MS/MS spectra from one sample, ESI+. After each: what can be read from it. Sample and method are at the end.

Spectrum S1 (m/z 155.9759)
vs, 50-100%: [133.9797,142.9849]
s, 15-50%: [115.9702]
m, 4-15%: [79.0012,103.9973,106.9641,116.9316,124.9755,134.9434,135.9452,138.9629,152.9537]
Reads as inorganic or metal-containing ion. Retention time: 1.8 min.

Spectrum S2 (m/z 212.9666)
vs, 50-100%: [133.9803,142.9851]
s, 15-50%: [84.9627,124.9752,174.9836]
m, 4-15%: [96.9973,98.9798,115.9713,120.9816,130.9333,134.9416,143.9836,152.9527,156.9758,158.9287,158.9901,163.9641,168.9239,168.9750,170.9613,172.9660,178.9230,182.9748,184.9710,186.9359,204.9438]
Reads as inorganic or metal-containing ion. Retention time: 1.8 min.

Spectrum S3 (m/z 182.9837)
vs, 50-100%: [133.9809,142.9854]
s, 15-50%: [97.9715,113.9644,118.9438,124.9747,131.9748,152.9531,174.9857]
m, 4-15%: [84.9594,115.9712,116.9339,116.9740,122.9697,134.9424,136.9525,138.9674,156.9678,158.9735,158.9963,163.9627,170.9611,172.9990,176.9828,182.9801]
Reads as inorganic or metal-containing ion. Retention time: 1.7 min.

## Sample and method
Organism: Mus musculus
Mass spectrometer: maXis
Preparation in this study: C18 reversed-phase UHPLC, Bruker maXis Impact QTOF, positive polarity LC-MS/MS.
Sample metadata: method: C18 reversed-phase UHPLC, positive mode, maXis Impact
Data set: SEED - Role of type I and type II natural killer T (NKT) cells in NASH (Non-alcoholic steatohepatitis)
